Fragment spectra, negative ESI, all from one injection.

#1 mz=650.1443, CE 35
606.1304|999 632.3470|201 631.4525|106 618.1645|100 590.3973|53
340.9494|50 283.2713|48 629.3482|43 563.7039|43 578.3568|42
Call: Ranked ion formulas (unconfirmed): C20H33N3O19P- (33% of fragment height). The first would be C20H34N3O19P as [M-H]-. Elutes at 3531 s.

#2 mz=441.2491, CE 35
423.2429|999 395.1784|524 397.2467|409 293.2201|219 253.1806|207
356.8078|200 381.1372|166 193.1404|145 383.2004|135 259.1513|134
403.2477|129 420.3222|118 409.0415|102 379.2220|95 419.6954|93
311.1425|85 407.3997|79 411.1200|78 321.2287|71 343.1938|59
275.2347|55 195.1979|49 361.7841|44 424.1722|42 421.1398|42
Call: Ion formula probably C23H37O8-. Much of the strong signal is not assigned to this ion. Elutes at 3739 s.

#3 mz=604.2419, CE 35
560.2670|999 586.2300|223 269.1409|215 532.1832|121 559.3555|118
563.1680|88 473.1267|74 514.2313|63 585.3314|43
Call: Neutral losses: H2O to 586.2300. Elutes at 3494 s.

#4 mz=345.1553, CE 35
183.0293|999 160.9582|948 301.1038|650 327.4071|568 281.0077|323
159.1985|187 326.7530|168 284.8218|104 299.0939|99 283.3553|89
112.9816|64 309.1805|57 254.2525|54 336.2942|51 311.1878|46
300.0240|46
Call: Ion formula probably C16H25O8-. Much of the strong signal is not assigned to this ion. Elutes at 4044 s.

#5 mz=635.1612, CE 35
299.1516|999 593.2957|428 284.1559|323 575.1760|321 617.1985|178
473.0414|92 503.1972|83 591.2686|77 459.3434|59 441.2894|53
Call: Ion formula probably C29H31O16-. Elutes at 3816 s.

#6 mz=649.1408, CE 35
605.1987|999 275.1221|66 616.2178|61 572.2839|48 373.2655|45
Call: Ion formula probably C29H29O17-. This scan alone may not settle the call. Much of the strong signal is not assigned to this ion. Elutes at 3582 s.

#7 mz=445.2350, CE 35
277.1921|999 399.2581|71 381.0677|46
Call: Ranked ion formulas (unconfirmed): C24H33N2O6- (58% of fragment height). Elutes at 3788 s.

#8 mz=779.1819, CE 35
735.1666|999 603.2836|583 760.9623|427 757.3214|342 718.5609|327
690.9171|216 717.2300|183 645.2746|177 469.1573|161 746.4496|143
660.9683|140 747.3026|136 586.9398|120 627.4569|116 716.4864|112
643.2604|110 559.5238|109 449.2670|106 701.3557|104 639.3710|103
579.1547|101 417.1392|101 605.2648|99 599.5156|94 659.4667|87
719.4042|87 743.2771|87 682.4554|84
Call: Ion formula probably C38H35O18-. Much of the strong signal is not assigned to this ion. Elutes at 3555 s.

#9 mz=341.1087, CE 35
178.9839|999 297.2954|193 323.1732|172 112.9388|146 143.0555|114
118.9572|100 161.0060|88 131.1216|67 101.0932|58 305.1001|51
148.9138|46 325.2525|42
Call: Ion formula probably C12H21O11-. Elutes at 3730 s.
Assigned peaks: 178.9839: C4H3O8-

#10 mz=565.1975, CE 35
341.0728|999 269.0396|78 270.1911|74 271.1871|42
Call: Ranked ion formulas (unconfirmed): C31H31F2N2O4S- (88% of fragment height). The first would be C31H32F2N2O4S as [M-H]-. Elutes at 3831 s.

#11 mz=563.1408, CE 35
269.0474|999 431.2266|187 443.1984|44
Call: Ion formula C26H27O14-; adduct and structure open. This scan alone may not settle the call. Elutes at 3631 s.

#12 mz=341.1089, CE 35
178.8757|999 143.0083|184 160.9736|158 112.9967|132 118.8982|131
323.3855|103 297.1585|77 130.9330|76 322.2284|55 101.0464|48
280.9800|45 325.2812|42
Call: Ion formula probably C12H21O11-. Much of the strong signal is not assigned to this ion. Elutes at 4049 s.

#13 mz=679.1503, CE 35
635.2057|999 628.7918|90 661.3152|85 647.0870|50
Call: Ion formula probably C30H31O18-. Much of the strong signal is not assigned to this ion. Elutes at 3795 s.

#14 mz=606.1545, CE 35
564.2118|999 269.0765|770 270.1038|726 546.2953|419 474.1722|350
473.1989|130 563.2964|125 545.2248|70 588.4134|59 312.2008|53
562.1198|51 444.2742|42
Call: Ion formula probably C28H29O15-. What was isolated is the M+1 isotope of that ion. Elutes at 3471 s.

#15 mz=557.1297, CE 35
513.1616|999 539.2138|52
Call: No annotation. Elutes at 3881 s.

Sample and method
Listed for the study as a whole: Petroselinum crispum, blank sample
Acquired on: LTQ-FT (Thermo Fisher Scientific)
Run details: tissue: shoot; cultivar: Paramount; treatment: greenhouse grown, 15N labeled; organism: Petroselinum crispum
Dataset: LC-MS analysis of parsley
